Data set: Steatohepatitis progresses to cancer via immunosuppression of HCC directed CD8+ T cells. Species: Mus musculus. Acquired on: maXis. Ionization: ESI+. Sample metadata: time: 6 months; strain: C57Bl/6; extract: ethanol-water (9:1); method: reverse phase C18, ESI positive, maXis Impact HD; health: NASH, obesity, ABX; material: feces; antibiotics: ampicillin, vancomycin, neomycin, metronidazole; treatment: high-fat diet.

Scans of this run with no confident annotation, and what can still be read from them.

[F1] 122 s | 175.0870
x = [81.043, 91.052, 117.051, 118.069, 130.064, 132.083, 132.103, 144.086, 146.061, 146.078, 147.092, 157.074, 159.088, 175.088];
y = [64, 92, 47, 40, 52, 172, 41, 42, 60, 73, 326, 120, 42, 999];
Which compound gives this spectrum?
C10H11N2O+; most likely C10H10N2O as [M+H]+. No structure assigned.

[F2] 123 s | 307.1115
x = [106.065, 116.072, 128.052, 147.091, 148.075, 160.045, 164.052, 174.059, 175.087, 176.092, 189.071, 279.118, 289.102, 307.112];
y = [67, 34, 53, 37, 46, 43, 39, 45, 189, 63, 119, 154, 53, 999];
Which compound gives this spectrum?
Best ion formula, uncertain: C15H19N2O3S+. May be an in-source fragment. Confidence 0.57.
Peak assignments: m/z 106.065 C7H8N+; m/z 116.072 C5H10NO2+ (C10H9NOS lost); m/z 128.052 C6H10NS+ (C9H9NO3 lost); m/z 147.091 C9H11N2+ (C6H8O3S lost); m/z 148.075 C9H10NO+ (C6H9NO2S lost); m/z 164.052 C9H10NS+ (C6H9NO3 lost); m/z 174.059 C7H12NO2S+ (C8H7NO lost); m/z 175.087 C10H11N2O+ (C5H8O2S lost); m/z 279.118 C14H19N2O2S+ (CO lost); m/z 289.102 C15H17N2O2S+ (H2O lost); m/z 307.112 precursor

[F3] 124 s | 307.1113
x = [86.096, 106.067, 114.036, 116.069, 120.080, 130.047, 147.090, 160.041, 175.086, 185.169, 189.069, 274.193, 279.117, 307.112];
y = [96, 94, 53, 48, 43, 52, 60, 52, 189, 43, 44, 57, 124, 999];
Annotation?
Best ion formula, uncertain: C15H19N2O3S+. May be an in-source fragment. Confidence 0.85.
Peak assignments: m/z 86.096 C5H12N+; m/z 106.067 C4H12NS+; m/z 114.036 C5H8NS+ (C10H11NO3 lost); m/z 116.069 C5H10NO2+ (C10H9NOS lost); m/z 120.080 C8H10N+ (C7H9NO3S lost); m/z 147.090 C9H11N2+ (C6H8O3S lost); m/z 160.041 C9H6NO2+ (C6H13NOS lost); m/z 175.086 C10H11N2O+ (C5H8O2S lost); m/z 189.069 C7H13N2O2S+ (C8H6O lost); m/z 279.117 C14H19N2O2S+ (CO lost); m/z 307.112 precursor

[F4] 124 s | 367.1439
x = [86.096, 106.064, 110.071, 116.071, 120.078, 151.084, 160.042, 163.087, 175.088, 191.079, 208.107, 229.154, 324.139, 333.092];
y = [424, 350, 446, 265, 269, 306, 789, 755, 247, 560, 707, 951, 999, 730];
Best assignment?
[M+NH4]+ of C16H19N3O4S; a weak lead is Ampicillin, CC1(C)SC2C(NC(=O)C(N)c3ccccc3)C(=O)N2C1C(=O)O or something close to it. Confidence 0.58.
Peak assignments: m/z 86.096 C5H12N+; m/z 106.064 C7H8N+; m/z 110.071 C5H8N3+; m/z 116.071 C5H10NO2+; m/z 160.042 C6H10NO2S+; m/z 163.087 C9H11N2O+; m/z 175.088 C7H15N2OS+ (C9H8N2O3 lost); m/z 208.107 C10H14N3O2+ (C6H9NO2S lost); m/z 324.139 C15H22N3O3S+ (HNCO lost)
Ranked candidates for C16H19N3O4S [M+NH4]+: Ampicillin, CC1(C)SC2C(NC(=O)C(N)c3ccccc3)C(=O)N2C1C(=O)O, p=0.58; other, p=0.42

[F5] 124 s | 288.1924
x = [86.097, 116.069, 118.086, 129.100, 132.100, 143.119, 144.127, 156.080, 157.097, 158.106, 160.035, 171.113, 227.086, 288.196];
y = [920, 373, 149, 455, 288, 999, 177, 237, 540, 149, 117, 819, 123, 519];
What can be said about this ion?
By mass alone: 118.086 C5H12NO2+, 86.097 C5H12N+. Commonly read as 86.097 (leucine or isoleucine immonium), though other structures fit. Formula candidates: C13H26N3O4+ (68% of fragment height). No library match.

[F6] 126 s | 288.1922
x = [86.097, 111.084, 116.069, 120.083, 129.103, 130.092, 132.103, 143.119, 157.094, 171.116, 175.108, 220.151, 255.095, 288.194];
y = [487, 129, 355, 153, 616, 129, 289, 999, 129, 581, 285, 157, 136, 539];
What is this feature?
Best ion formula, uncertain: C13H26N3O4+. Confidence 0.57.
Peak assignments: m/z 86.097 C5H12N+; m/z 116.069 C5H10NO2+ (C8H16N2O2 lost); m/z 129.103 C6H13N2O+ (C7H13NO3 lost); m/z 132.103 C6H14NO2+ (C7H12N2O2 lost); m/z 143.119 C7H15N2O+ (C6H11NO3 lost); m/z 175.108 C7H15N2O3+ (C6H11NO lost); m/z 288.194 precursor
Ranked candidates for C13H25N3O4 [M+H]+: Gly-Ile-Val, CCC(C)C(NC(=O)CN)C(=O)NC(C(=O)O)C(C)C, p=0.15; Gly-Leu-Val, CC(C)CC(NC(=O)CN)C(=O)NC(C(=O)O)C(C)C, p=0.04; Ile-Gly-Val, CCC(C)C(N)C(=O)NCC(=O)NC(C(=O)O)C(C)C, p=0.04; other, p=0.77

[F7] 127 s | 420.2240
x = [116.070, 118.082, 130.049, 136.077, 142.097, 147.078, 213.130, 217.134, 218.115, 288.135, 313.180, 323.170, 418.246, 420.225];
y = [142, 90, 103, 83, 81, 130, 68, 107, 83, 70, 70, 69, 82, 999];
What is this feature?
C20H30N5O5+; most likely C20H29N5O5 as [M+H]+. No structure assigned. Class: Carboxylic acids and derivatives. A better scan would help confirm this. Confidence 0.83.
Peak assignments: m/z 116.070 C5H10NO2+; m/z 130.049 C5H8NO3+; m/z 136.077 C8H10NO+; m/z 142.097 C6H12N3O+; m/z 147.078 C5H11N2O3+; m/z 217.134 C13H17N2O+; m/z 288.135 C15H18N3O3+ (C5H12N2O2 lost); m/z 323.170 C15H23N4O4+ (C5H7NO lost); m/z 420.225 precursor
Ranked candidates for C20H29N5O5 [M+H]+: NC(N)=NCCCCC(=O)NC(Cc1ccc(O)cc1)C(=O)N1CCCC1C(=O)O (in silico), p=0.19; other, p=0.81

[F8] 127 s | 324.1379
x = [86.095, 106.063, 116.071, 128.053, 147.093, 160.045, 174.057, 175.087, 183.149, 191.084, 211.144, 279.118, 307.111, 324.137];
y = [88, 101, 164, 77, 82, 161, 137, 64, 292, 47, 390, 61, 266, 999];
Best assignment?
[M+H]+ of C15H21N3O3S; best candidate, uncertain: CC1(C)SC(CNC(=O)C(N)c2ccccc2)NC1C(=O)O. Confidence 0.64.
Peak assignments: m/z 86.095 C5H12N+; m/z 116.071 C5H10NO2+; m/z 128.053 C6H10NS+ (C9H12N2O3 lost); m/z 147.093 C6H15N2S+ (C9H7NO3 lost); m/z 174.057 C7H12NO2S+ (C8H10N2O lost); m/z 175.087 C10H11N2O+ (C5H11NO2S lost); m/z 183.149 C10H19N2O+ (C5H3NO2S lost); m/z 191.084 C7H15N2O2S+ (C8H7NO lost); m/z 211.144 C11H19N2O2+ (C4H3NOS lost); m/z 279.118 C14H19N2O2S+ (CH3NO lost); m/z 307.111 C15H19N2O3S+ (NH3 lost); m/z 324.137 precursor
Ranked candidates for C15H21N3O3S [M+H]+: CC1(C)SC(CNC(=O)C(N)c2ccccc2)NC1C(=O)O, p=0.64; other, p=0.36
